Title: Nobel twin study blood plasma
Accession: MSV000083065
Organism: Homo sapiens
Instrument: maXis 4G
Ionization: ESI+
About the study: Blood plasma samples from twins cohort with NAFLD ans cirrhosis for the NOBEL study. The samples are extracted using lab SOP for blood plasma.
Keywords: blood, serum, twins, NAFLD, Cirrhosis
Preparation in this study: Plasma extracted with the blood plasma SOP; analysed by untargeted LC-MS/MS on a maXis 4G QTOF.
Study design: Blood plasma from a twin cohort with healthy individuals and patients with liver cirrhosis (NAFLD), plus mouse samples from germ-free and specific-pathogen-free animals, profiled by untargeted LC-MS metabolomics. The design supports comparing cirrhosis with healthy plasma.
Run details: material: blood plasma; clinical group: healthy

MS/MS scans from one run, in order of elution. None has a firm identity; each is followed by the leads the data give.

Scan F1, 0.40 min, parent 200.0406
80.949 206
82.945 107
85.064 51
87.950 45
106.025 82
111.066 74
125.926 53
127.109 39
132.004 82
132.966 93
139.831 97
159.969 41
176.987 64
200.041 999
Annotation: Likely inorganic or metal-containing ion.

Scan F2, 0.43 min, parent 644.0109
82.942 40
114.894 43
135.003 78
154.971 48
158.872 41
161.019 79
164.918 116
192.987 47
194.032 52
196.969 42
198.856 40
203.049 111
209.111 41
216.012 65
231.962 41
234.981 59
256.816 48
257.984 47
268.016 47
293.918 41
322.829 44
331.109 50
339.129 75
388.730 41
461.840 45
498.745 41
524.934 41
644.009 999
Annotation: Likely inorganic or metal-containing ion.

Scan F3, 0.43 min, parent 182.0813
88.929 31
91.054 99 C7H7+ benzyl/tropylium
94.066 33
95.050 108 C6H7O+ (piece *c1ccc(O)cc1)
97.968 48
106.988 27
107.045 42
113.961 46
117.980 47
119.048 169
120.050 39
123.045 376 C7H7O2+ (C2H5NO lost)
131.947 34
133.040 32
136.076 999 C8H10NO+ tyrosine immonium
137.077 141
137.891 23
140.002 40
141.962 120
147.045 111
159.971 109
163.017 60
165.054 586 C9H9O3+ (NH3 lost)
166.060 43
170.067 38
177.835 38
177.986 30
182.084 453
Annotation: C9H11NO3, seen as [M+H]+; assigned to Tyrosine, NC(Cc1ccc(O)cc1)C(=O)O. Likely class: Carboxylic acids and derivatives. A better scan would help confirm this.
Chance of each structure for C9H11NO3 [M+H]+: Tyrosine, NC(Cc1ccc(O)cc1)C(=O)O, p=0.91 | none of these, p=0.09

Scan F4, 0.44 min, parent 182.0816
80.932 43
84.959 38
88.932 31
91.054 36
95.050 32
101.009 50
107.051 34
113.962 96
114.932 38
118.066 31
119.050 290
121.065 118 C8H9O+ (CH3NO2 lost)
123.044 571 C7H7O2+ (C2H5NO lost)
124.045 46
135.066 44
136.076 999 C8H10NO+ tyrosine immonium
137.076 94
138.077 42
147.045 230 C9H7O2+ (H2O + NH3 lost)
152.943 75
158.975 49
159.969 113
160.835 52
160.973 40
164.981 48
165.054 770 C9H9O3+ (NH3 lost)
165.093 33
182.079 441 C9H12NO3+ (precursor)
Annotation: C9H11NO3, seen as [M+H]+; assigned to Tyrosine, NC(Cc1ccc(O)cc1)C(=O)O. Likely class: Carboxylic acids and derivatives. A better scan would help confirm this.
Chance of each structure for C9H11NO3 [M+H]+: Tyrosine, NC(Cc1ccc(O)cc1)C(=O)O, p=0.91 | none of these, p=0.09

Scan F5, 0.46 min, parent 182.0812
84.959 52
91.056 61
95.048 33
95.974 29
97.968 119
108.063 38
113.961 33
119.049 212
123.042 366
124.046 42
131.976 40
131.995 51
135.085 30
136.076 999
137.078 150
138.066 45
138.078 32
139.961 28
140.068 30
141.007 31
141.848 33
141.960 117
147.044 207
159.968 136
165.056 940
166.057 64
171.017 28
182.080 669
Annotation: Composition C9H12NO3+; not identified further. A better scan would help confirm this.

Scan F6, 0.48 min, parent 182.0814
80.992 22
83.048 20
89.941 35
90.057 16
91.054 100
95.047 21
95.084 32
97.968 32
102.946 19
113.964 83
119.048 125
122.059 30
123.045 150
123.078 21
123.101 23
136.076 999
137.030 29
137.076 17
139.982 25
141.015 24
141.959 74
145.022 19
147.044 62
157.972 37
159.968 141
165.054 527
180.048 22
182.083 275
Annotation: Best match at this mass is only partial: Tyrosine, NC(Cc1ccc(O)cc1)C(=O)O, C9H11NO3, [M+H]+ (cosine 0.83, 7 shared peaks). Formula candidates: C9H12NO3+, score 0.87. Top candidate: [M+H]+ of C9H11NO3. If C9H12NO3+: fragments: 165.054 C9H9O3+, 147.044 C9H7O2+, 136.076 C8H10NO+, 123.045 C7H7O2+, 91.054 C7H7+. Precursor loses NH3 to 165.054, CH2O2 to 136.076.

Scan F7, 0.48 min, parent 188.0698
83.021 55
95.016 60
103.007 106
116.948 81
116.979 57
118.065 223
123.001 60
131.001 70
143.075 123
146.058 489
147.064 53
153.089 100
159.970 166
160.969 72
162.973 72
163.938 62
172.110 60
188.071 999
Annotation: Composition C11H10NO2+; not identified further. A better scan would help confirm this.

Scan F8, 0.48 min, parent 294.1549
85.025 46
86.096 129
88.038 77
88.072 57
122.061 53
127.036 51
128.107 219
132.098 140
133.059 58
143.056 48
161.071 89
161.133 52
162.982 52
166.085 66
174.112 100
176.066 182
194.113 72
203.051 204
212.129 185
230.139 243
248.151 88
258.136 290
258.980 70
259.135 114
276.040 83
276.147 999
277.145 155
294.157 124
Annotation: C12H24NO7+; most likely C12H23NO7 as [M+H]+. No structure assigned.
